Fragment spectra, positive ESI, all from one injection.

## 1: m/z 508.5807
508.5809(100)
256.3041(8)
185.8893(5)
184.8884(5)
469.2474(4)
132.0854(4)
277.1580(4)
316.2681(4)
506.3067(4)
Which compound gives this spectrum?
Best ion formula, uncertain: C35H74N+. A better scan would help confirm this. Retention time: 510 s.

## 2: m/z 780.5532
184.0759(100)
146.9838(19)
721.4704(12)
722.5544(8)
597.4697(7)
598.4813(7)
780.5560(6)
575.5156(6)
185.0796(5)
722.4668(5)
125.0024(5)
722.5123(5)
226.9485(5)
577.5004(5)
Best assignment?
Probably PC 36:5, C44H78NO8P, as [M+H]+. Retention time: 515 s.
Assigned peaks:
- 146.9838: C4H4O4P+
- 722.5123: C41H73NO7P+ (loss of C3H6O)
- 780.5560: C44H79NO8P+ (precursor)

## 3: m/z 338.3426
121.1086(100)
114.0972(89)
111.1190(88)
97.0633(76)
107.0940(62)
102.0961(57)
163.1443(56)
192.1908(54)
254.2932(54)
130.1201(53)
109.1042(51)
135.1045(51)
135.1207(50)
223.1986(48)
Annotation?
Best ion formula, uncertain: C22H44NO+. A better scan would help confirm this. Some main peaks are unassigned, so the spectrum may be mixed. Retention time: 524 s.

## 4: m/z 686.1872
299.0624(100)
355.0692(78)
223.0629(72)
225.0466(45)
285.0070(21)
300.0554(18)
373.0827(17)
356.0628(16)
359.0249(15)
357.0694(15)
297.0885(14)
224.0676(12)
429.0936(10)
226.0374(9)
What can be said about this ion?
Reads as siloxane background ion. Retention time: 545 s.

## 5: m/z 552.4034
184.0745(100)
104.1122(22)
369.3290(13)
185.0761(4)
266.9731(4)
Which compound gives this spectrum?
Likely formula C28H58NO7P ([M+H]+, ion C28H59NO7P+). Likely class: Glycerophospholipids. Retention time: 419 s.

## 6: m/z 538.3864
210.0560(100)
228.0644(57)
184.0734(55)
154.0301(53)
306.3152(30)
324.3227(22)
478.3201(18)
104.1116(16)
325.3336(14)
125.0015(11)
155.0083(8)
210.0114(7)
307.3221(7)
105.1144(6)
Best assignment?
Likely formula C27H56NO7P ([M+H]+, ion C27H57NO7P+). Retention time: 403 s.

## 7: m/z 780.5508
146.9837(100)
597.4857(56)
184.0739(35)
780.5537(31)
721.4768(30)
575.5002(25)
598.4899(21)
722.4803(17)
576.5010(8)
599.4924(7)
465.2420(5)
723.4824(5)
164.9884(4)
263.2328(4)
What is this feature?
A weak lead: PC 36:5, C44H78NO8P, [M+H]+. Retention time: 454 s.
Assigned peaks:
- 146.9837: C4H4O4P+
- 465.2420: C25H38O6P+
- 721.4768: C41H70O8P+ (loss of C3H9N)
- 722.4803: C40H69NO8P+ (loss of C4H10)
- 780.5537: C44H79NO8P+ (precursor)

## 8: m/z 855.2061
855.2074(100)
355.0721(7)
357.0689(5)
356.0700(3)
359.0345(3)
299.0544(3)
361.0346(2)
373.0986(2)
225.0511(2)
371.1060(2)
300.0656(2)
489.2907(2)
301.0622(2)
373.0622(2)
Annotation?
Best ion formula, uncertain: C42H40NaO18+. A better scan would help confirm this. Retention time: 556 s.
Assigned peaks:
- 225.0511: C12H10NaO3+
- 855.2074: C42H40NaO18+ (precursor)

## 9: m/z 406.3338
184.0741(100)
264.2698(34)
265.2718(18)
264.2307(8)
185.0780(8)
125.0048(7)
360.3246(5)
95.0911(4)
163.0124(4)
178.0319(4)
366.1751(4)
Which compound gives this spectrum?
Ranked ion formulas (unconfirmed): C25H44NO3+ 0.68. The first would be C25H43NO3 as [M+H]+. If C25H44NO3+: fragments: 360.3246 C24H42NO+, 264.2698 C18H34N+, 264.2307 C17H30NO+. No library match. Retention time: 463 s.

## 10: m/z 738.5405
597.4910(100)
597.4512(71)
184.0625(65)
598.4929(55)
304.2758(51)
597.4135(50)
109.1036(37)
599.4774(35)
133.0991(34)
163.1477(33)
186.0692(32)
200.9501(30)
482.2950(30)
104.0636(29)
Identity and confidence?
Likely formula C42H76NO7P ([M+H]+, ion C42H77NO7P+). Likely class: Glycerophospholipids. A better scan would help confirm this. Retention time: 507 s.
Assigned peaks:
- 163.1477: C12H19+
- 184.0625: C8H10NO4+
- 598.4929: C35H69NO4P+ (loss of C7H8O3)
- 599.4774: C35H68O5P+ (loss of C7H9NO2)

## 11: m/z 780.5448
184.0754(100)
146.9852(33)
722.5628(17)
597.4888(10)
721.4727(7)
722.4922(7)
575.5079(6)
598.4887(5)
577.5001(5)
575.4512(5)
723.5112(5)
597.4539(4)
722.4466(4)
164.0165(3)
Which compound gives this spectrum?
Best ion formula, uncertain: C42H80NNaO8P+. Likely class: Glycerophospholipids. Retention time: 517 s.
Assigned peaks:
- 146.9852: C4H4O4P+
- 721.4727: C39H71NaO8P+ (loss of C3H9N)

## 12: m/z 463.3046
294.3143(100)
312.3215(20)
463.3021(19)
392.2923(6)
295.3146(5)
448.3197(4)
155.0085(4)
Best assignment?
The ion is C25H44NaO6+. Another ion of the same compound would help confirm this. Retention time: 390 s.

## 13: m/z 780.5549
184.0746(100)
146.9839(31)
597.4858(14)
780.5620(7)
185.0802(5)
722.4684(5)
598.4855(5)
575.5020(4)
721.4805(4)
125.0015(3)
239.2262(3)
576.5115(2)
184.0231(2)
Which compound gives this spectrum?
Best ion formula, uncertain: C42H80NNaO8P+. Likely class: Glycerophospholipids. Retention time: 482 s.
Assigned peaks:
- 721.4805: C39H71NaO8P+ (loss of C3H9N)
- 722.4684: C38H70NNaO8P+ (loss of C4H10)
- 780.5620: C42H80NNaO8P+ (precursor)

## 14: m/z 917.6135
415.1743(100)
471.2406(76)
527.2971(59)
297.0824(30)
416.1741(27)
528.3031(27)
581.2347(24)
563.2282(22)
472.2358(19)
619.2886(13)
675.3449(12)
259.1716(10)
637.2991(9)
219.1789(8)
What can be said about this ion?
Tentatively CC(C)(C)c1cc(CCC(=O)OCC(CO)(COC(=O)CCc2cc(C(C)(C)C)c(O)c(C(C)(C)C)c2)COC(=O)CCc2cc(C(C)(C)C)c(O)c(C(C)(C)C)c2)cc(C(C)(C)C)c1O (C56H84O10, [M+H]+). A better scan would help confirm this. Retention time: 515 s.
Assigned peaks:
- 259.1716: C17H23O2+
- 297.0824: C10H17O10+
- 471.2406: C27H35O7+
- 527.2971: C31H43O7+
- 563.2282: C32H35O9+
- 581.2347: C32H37O10+
- 619.2886: C36H43O9+
- 637.2991: C36H45O10+
Ranked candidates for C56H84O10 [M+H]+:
- CC(C)(C)c1cc(CCC(=O)OCC(CO)(COC(=O)CCc2cc(C(C)(C)C)c(O)c(C(C)(C)C)c2)COC(=O)CCc2cc(C(C)(C)C)c(O)c(C(C)(C)C)c2)cc(C(C)(C)C)c1O 0.68
- not listed 0.32

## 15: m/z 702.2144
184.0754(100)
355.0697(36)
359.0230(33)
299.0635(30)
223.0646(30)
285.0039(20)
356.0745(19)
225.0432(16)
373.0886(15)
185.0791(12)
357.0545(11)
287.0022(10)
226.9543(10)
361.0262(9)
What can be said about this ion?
Reads as siloxane background ion. Retention time: 512 s.

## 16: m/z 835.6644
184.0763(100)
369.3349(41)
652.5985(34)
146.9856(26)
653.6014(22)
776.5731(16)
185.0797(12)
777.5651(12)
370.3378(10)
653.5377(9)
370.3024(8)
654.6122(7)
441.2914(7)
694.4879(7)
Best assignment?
Best ion formula, uncertain: C49H92N2O6P+. Retention time: 511 s.
Assigned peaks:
- 146.9856: C4H4O4P+
- 184.0763: C12H10NO+
- 369.3349: C23H45O3+
- 653.5377: C38H74N2O4P+ (loss of C11H18O2)

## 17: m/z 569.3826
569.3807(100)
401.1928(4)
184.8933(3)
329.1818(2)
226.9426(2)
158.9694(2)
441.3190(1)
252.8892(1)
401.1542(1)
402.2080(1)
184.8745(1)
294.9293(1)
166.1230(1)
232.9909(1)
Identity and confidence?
The ion is C33H54NaO6+. Another ion of the same compound would help confirm this. Retention time: 533 s.

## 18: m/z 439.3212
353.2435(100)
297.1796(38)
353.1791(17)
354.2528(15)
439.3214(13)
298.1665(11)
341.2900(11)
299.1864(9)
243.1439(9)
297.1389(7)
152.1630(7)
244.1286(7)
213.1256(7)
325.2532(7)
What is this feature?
Best ion formula, uncertain: C29H43O3+. A better scan would help confirm this. Some main peaks are unassigned, so the spectrum may be mixed. Retention time: 451 s.

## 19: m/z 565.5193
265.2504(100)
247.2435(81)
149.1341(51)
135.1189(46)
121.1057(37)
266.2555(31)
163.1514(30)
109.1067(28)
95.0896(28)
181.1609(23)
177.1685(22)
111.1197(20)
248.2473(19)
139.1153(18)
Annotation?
The ion is C36H69O4+. Likely class: Fatty Acyls. A better scan would help confirm this. Retention time: 453 s.
Assigned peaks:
- 135.1189: C10H15+
- 149.1341: C11H17+
- 181.1609: C12H21O+
- 247.2435: C18H31+
- 265.2504: C18H33O+

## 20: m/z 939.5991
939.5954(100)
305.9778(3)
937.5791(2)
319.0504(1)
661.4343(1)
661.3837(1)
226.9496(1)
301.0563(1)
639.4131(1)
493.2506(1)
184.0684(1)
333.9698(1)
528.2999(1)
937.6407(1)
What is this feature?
A weak lead: PI 42:6, C51H87O13P, [M+H]+. A better scan would help confirm this. Retention time: 515 s.
Assigned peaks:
- 301.0563: C12H13O9+
- 639.4131: C35H59O10+
- 939.5954: C51H88O13P+ (precursor)

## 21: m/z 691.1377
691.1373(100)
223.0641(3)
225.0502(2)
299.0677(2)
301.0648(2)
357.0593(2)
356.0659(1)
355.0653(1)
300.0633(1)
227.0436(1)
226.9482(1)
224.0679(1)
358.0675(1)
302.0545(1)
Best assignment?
Reads as inorganic or metal-containing ion. A better scan would help confirm this. Retention time: 544 s.

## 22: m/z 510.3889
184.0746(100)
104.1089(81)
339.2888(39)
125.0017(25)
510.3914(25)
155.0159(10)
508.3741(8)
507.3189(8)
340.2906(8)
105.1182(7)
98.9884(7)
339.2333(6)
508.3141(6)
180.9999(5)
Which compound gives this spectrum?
Probably LPC O-18:0, C26H56NO6P, as [M+H]+. Retention time: 394 s.
Assigned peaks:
- 104.1089: C5H14NO+
- 125.0017: C2H6O4P+
- 339.2333: C16H36O5P+ (loss of C10H21NO)
- 510.3914: C26H57NO6P+ (precursor)

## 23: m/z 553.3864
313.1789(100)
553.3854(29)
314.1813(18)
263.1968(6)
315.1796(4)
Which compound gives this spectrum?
Likely formula C30H58O5S ([M+Na]+, ion C30H58NaO5S+). Retention time: 529 s.
Assigned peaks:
- 263.1968: C15H28NaO2+
- 313.1789: C15H30NaO3S+
- 553.3854: C30H58NaO5S+ (precursor)
Ranked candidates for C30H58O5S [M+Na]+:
- Didodecyl 3,3'-sulphinylbispropionate, CCCCCCCCCCCCOC(=O)CC[S+]([O-])CCC(=O)OCCCCCCCCCCCC 0.37
- not listed 0.63

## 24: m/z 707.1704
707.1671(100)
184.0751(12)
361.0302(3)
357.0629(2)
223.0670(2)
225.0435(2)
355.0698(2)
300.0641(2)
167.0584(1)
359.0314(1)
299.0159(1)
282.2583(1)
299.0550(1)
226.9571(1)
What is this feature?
Reads as siloxane background ion. A better scan would help confirm this. Retention time: 511 s.

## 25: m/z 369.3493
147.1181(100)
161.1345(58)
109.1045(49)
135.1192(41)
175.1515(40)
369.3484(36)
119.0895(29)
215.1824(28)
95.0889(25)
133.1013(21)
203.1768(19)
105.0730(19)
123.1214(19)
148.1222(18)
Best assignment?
[M+H-H2O]+ of C27H46O; probably Cholesterol, CC(C)CCCC(C)C1CCC2C3CC=C4CC(O)CCC4(C)C3CCC12C or a near isomer. Some main peaks are unassigned, so the spectrum may be mixed. Retention time: 551 s.

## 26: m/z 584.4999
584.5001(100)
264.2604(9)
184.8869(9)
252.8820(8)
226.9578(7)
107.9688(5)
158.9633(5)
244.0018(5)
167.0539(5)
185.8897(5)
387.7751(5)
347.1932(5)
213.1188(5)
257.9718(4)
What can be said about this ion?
Best ion formula, uncertain: C38H66NO3+. A better scan would help confirm this. Retention time: 543 s.

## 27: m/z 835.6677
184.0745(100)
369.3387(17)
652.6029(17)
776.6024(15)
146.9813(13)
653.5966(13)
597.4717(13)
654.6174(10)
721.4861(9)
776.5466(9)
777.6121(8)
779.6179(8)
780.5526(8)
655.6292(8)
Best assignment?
Likely formula C49H91N2O6P ([M+H]+, ion C49H92N2O6P+). Likely class: Sphingolipids. Retention time: 464 s.
Assigned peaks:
- 776.6024: C46H83NO6P+ (loss of C3H9N)
- 777.6121: C47H86O6P+ (loss of C2H6N2)

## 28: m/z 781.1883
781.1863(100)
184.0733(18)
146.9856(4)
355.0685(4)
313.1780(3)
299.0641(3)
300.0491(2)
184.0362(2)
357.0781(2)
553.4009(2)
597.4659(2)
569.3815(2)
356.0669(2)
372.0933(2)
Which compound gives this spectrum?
Reads as siloxane background ion. A better scan would help confirm this. Retention time: 533 s.

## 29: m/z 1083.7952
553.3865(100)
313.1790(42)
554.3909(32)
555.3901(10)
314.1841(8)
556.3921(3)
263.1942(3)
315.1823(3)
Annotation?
Best ion formula, uncertain: C60H116NaO10S2+. Another ion of the same compound would help confirm this. Some main peaks are unassigned, so the spectrum may be mixed. Retention time: 530 s.

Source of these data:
Source given for the study: animalia
Mass spectrometer: maXis
Preparation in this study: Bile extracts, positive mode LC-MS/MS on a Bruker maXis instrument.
This injection: method: positive mode LC-MS/MS, maXis; material: bile
Title: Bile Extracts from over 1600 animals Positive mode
